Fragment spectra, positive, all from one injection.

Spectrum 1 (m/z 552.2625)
strong (>30%): 148.004 [C2H7NNaO3S+] 409.235 534.252 [C26H41NNaO7S+ (H2O lost)]
medium (5-30%): 70.066 [C4H8N+] 86.097 [C5H12N+] 110.072 120.081 [C8H10N+] 126.022 [C2H8NO3S+] 180.103 [C10H14NO2+] 184.074 [C10H11NNaO+] 277.155 401.306 410.239 427.245 [C24H36NaO5+ (C2H7NO3S lost)] 535.254
weak (<5%): 72.081 [C4H10N+] 213.124 428.250
Annotation: Tentative composition C26H43NNaO8S+. Another ion of the same compound would help confirm this. Eluted at 3.3 min.

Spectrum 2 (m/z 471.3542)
strong (>30%): 86.097 [C5H12N+] 146.118 [C7H16NO2+] 185.165 [C10H21N2O+] 213.160 [C11H21N2O2+] 259.202 [C13H27N2O3+]
medium (5-30%): 72.081 [C4H10N+] 81.070 [C6H9+] 95.086 [C7H11+] 107.086 [C8H11+] 121.101 [C9H13+] 165.091 [C10H13O2+] 180.103 [C10H14NO2+] 199.181 [C11H23N2O+] 287.140 326.244 [C17H32N3O3+ (C7H15NO2 lost)] 345.145 346.148 347.160
Annotation: C24H47N4O5+; most likely C24H46N4O5 as [M+H]+. No structure assigned. Eluted at 3.5 min.

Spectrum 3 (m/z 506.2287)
strong (>30%): 202.085 [C10H13NNaO2+] 313.153 [C16H22N2NaO3+ (C10H11NO3 lost)] 372.262 506.228 [C26H33N3NaO6+ (precursor)]
medium (5-30%): 86.097 [C5H12N+] 109.101 [C8H13+] 126.022 146.058 [C7H9NNaO+] 188.069 [C9H11NNaO2+] 216.064 [C10H11NNaO3+] 217.072 [C9H13O6+] 314.156 325.152 [C17H22N2NaO3+ (C9H11NO3 lost)] 337.153 [C18H22N2NaO3+ (C8H11NO3 lost)] 353.247 [C24H33O2+ (C2N3NaO4 lost)] 354.252 371.258 373.265
Annotation: C26H33N3NaO6+; most likely C26H33N3O6 as [M+Na]+. No structure assigned. Eluted at 3.6 min.

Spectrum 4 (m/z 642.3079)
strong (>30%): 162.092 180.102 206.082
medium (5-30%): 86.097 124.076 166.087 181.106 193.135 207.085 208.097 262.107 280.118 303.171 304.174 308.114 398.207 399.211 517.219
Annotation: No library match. Formula: undetermined. Small ions: 124.076 C7H10NO+, 86.097 C5H12N+. Eluted at 3.6 min.

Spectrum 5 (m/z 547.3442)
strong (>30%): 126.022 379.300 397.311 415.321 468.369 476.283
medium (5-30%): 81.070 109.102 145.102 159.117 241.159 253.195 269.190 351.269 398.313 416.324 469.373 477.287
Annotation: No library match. Formula: undetermined. Small ions: 159.117 C12H15+, 145.102 C11H13+, 109.102 C8H13+, 81.070 C6H9+. Eluted at 3.7 min.

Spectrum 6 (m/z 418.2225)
strong (>30%): 106.050 [C3H8NO3+] 285.185 [C19H25O2+ (C4H7NO4 lost)]
medium (5-30%): 60.045 [C2H6NO+] 81.070 [C6H9+] 88.040 [C3H6NO2+] 95.086 [C7H11+] 99.081 [C6H11O+] 109.102 [C8H13+] 131.086 [C10H11+] 133.102 [C10H13+] 239.180 [C18H23+ (C5H9NO6 lost)] 286.189 290.139 [C16H20NO4+ (C7H12O2 lost)] 313.153 372.218 [C22H30NO4+ (CH2O2 lost)] 381.315 399.326 418.224 [C23H32NO6+ (precursor)]
Annotation: Tentative composition C23H32NO6+. Eluted at 3.8 min.

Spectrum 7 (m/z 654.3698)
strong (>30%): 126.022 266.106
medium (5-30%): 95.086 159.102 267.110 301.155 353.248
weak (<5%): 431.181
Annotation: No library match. Formula: undetermined. Small ions: 159.102 C8H15O3+, 95.086 C7H11+. Eluted at 4.1 min.

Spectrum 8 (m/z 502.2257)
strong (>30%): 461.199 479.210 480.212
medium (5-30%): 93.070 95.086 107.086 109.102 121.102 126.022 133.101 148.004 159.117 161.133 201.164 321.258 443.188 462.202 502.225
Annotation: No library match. Formula: undetermined. Small ions: 161.133 C12H17+, 159.117 C12H15+, 133.101 C10H13+, 121.102 C9H13+, 109.102 C8H13+, 107.086 C8H11+, 95.086 C7H11+, 93.070 C7H9+. Eluted at 4.2 min.

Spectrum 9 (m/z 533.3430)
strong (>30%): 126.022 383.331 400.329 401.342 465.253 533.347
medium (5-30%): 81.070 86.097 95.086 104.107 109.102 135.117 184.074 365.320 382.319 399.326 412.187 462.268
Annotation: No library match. Formula: undetermined. Small ions: 135.117 C10H15+, 109.102 C8H13+, 104.107 C5H14NO+, 95.086 C7H11+, 86.097 C5H12N+, 81.070 C6H9+. Often a marker: 104.107 (choline); isomers are possible. Eluted at 4.3 min.

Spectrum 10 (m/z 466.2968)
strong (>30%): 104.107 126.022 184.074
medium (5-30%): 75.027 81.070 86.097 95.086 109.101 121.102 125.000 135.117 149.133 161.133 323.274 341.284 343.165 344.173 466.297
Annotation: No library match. Formula: undetermined. Small ions: 161.133 C12H17+, 149.133 C11H17+, 135.117 C10H15+, 121.102 C9H13+, 109.101 C8H13+, 104.107 C5H14NO+, 95.086 C7H11+, 86.097 C5H12N+, 81.070 C6H9+. Often a marker: 104.107 (choline); isomers are possible. Eluted at 4.5 min.

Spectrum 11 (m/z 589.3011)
strong (>30%): 180.102 [C10H14NO2+] 299.139 [C17H19N2O3+] 301.155 [C17H21N2O3+] 303.171 [C17H23N2O3+]
medium (5-30%): 124.076 [C7H10NO+] 181.106 271.144 [C16H19N2O2+] 300.143 304.174
Annotation: [M+H]+ of C33H40N4O6; a weak lead is C=CC1=C(C)C(Cc2[nH]c(Cc3[nH]c(C=C4NC(=O)C(C)=C4CC)c(C)c3CCC(=O)O)c(CCC(=O)O)c2C)NC1=O or something close to it. Class: Tetrapyrroles and derivatives. Eluted at 5.3 min.

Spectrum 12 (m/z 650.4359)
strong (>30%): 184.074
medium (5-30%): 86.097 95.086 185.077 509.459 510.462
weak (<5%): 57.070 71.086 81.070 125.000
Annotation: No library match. Formula candidates: C33H61N3NaO8+, score 0.09. Small ions: 95.086 C7H11+, 86.097 C5H12N+. Eluted at 5.5 min.

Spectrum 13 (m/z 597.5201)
strong (>30%): 70.066 [C4H8N+] 115.087 [C5H11N2O+]
medium (5-30%): 116.071 [C5H10NO2+] 337.285 [C20H37N2O2+] 351.301 [C21H39N2O2+] 355.296 [C20H39N2O3+] 597.521 [C35H69N2O5+ (precursor)]
weak (<5%): 116.090 319.275 [C20H35N2O+]
Annotation: C35H69N2O5+; most likely C35H68N2O5 as [M+H]+. No structure assigned. Eluted at 5.5 min.
Candidates for C35H68N2O5 [M+H]+, with the chance of each: CCCCCCCCCCCCC(CC(=O)NC(CCCN)C(=O)O)OC(=O)CCCCCCCCCCCC(C)C (in silico), p=0.10 | CC(C)CCCCCCCCCCCC(=O)OC(CCCCCCCCCC(C)C)CC(=O)NC(CCCN)C(=O)O (in silico), p=0.05 | CCCCCCCCCCCCCCC(=O)OC(CCCCCCC)CCCCCCC(=O)NC(CCCN)C(=O)O, p=0.03 | 5-amino-2-(9-undecanoyloxynonadecanoylamino)pentanoic acid, CCCCCCCCCCC(=O)OC(CCCCCCCCCC)CCCCCCCC(=O)NC(CCCN)C(=O)O, p=0.03 | something else, p=0.79

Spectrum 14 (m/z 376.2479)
strong (>30%): 81.070 [C6H9+] 110.060 [C6H8NO+] 335.167 337.167 376.249 [C22H34NO4+ (precursor)]
medium (5-30%): 67.055 [C5H7+] 69.070 [C5H9+] 89.060 91.054 [C7H7+] 93.070 [C7H9+] 95.086 [C7H11+] 105.070 [C8H9+] 107.086 [C8H11+] 109.053 [C6H7NO+•] 109.102 [C8H13+] 119.086 [C9H11+] 189.006 336.170
Annotation: Composition C22H34NO4+; not identified further. Eluted at 5.7 min.

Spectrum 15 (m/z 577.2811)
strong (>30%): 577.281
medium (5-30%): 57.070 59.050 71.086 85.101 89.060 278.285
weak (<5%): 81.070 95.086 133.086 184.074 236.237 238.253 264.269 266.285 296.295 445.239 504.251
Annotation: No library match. Formula: undetermined. Mass differences fit C5H8O4 to 445.239. Small ions: 133.086 C6H13O3+, 95.086 C7H11+, 89.060 C4H9O2+, 85.101 C6H13+, 81.070 C6H9+, 71.086 C5H11+, 59.050 C3H7O+, 57.070 C4H9+. Often a marker: 89.060 (polyethylene glycol unit); isomers are possible. Eluted at 5.9 min.

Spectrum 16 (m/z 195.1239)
strong (>30%): 89.060 136.088 [C7H10N3+ (C2H5NO lost)] 150.103 [C8H12N3+ (CH3NO lost)]
medium (5-30%): 112.051 [C4H6N3O+ (C5H9N lost)] 113.964 123.079 [C6H9N3+•] 126.067 [C5H8N3O+ (C4H7N lost)] 131.975 133.087 135.045 137.071 [C7H9N2O+ (C2H6N2 lost)] 152.082 [C7H10N3O+ (C2H5N lost)] 153.077 [C6H9N4O+ (C3H6 lost)] 154.061 154.098 [C7H12N3O+ (C2H3N lost)] 154.991 178.098 [C9H12N3O+ (NH3 lost)] 195.123 [C9H15N4O+ (precursor)]
Annotation: Tentative composition C9H15N4O+. The call may need more than this one scan. Eluted at 5.9 min.
Candidates for C9H14N4O [M+H]+, with the chance of each: N#CCCN(CCC#N)CCC(N)=O (in silico), p=0.14 | something else, p=0.86

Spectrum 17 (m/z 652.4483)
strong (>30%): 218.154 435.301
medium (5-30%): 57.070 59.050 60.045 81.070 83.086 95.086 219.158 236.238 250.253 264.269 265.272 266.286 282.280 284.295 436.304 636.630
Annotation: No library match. Formula: undetermined. Small ions: 95.086 C7H11+, 83.086 C6H11+, 81.070 C6H9+, 60.045 C2H6NO+, 59.050 C3H7O+, 57.070 C4H9+. Eluted at 6.0 min.

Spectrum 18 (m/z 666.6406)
strong (>30%): 60.045 [C2H6NO+] 236.237 [C16H30N+] 264.269 [C18H34N+] 282.279 [C18H36NO+]
medium (5-30%): 57.070 [C4H9+] 67.055 [C5H7+] 69.070 [C5H9+] 71.086 [C5H11+] 81.070 [C6H9+] 95.086 [C7H11+] 97.101 [C7H13+] 250.253 [C17H32N+] 251.257 252.269 [C17H34N+] 265.272 300.290 [C18H38NO2+] 648.630 [C42H82NO3+ (H2O lost)] 650.645
Annotation: C42H84NO4+; most likely C42H83NO4 as [M+H]+. No structure assigned. Eluted at 6.3 min.

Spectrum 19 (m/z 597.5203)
strong (>30%): 70.065 [C4H8N+] 115.087 [C5H11N2O+]
medium (5-30%): 60.045 [C2H6NO+] 81.070 [C6H9+] 83.086 [C6H11+] 95.086 [C7H11+] 109.101 [C8H13+] 116.071 [C5H10NO2+] 238.253 [C16H32N+] 250.253 [C17H32N+] 256.264 [C16H34NO+] 266.285 [C18H36N+] 282.280 [C18H36NO+] 284.295 [C18H38NO+] 337.285 [C20H37N2O2+] 355.296 [C20H39N2O3+] 578.587 579.591
Annotation: [M+H]+ of C35H68N2O5; a weak lead is 5-amino-2-(9-dodecanoyloxyoctadecanoylamino)pentanoic acid, CCCCCCCCCCCC(=O)OC(CCCCCCCCC)CCCCCCCC(=O)NC(CCCN)C(=O)O or something close to it. Eluted at 6.4 min.

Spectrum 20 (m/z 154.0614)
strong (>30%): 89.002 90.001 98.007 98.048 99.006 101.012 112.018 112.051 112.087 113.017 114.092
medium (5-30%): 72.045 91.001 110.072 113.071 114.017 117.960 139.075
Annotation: Tentative composition C6H8N3O2+. Some main peaks are unassigned, so the spectrum may be mixed. Eluted at 6.6 min.

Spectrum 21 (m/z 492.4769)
strong (>30%): 236.238 [C16H30N+]
medium (5-30%): 82.065 [C5H8N+] 224.238 [C15H30N+] 237.241 254.248 [C16H32NO+] 264.269 [C18H34N+] 265.272
weak (<5%): 363.172
Annotation: Tentatively the lipid Cer 32:1;O2 (C32H63NO3, [M+H-H2O]+). Eluted at 6.9 min.

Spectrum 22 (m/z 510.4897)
strong (>30%): 236.238 [C16H30N+]
medium (5-30%): 82.065 [C5H8N+] 224.238 [C15H30N+] 237.241 254.248 [C16H32NO+] 264.269 [C18H34N+] 265.272
Annotation: Tentatively the lipid Cer 32:1;O2 (C32H63NO3, [M+H]+). Eluted at 6.9 min.

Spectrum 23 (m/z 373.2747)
strong (>30%): 90.977 159.117 [C12H15+] 355.263 [C24H35O2+ (H2O lost)]
medium (5-30%): 81.070 [C6H9+] 93.070 [C7H9+] 95.086 [C7H11+] 107.086 [C8H11+] 133.101 [C10H13+] 135.117 [C10H15+] 145.101 [C11H13+] 147.117 [C11H15+] 161.133 [C12H17+] 173.132 [C13H17+] 175.149 [C13H19+ (C11H18O3 lost)] 199.149 [C15H19+ (C9H18O3 lost)] 337.252 356.265 373.274 [C24H37O3+ (precursor)]
Annotation: [M+H-2H2O]+ of C24H40O5; probably Muricholic acid, CC(CCC(=O)O)C1CCC2C3C(O)C(O)C4CC(O)CCC4(C)C3CCC12C or a near isomer. Eluted at 8.7 min.
Candidates, with the chance of each: 3a,7k-chenodeoxy-cholic-acid, CC(CCC(=O)O)C1CCC2C3C(=O)CC4CC(O)CCC4(C)C3CCC12C as [M+H-H2O]+, p=0.16 | 3beta,6beta-Dihydroxychol-4-en-24-oic Acid, CC(CCC(=O)O)C1CCC2C3CC(O)C4=CC(O)CCC4(C)C3CCC12C as [M+H-H2O]+, p=0.09 | Muricholic acid, CC(CCC(=O)O)C1CCC2C3C(O)C(O)C4CC(O)CCC4(C)C3CCC12C as [M+H-2H2O]+, p=0.08 | something else, p=0.67

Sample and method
Species: Mus musculus
Instrument: Q-Exactive
This injection: material: feces
Project: assorted dataset
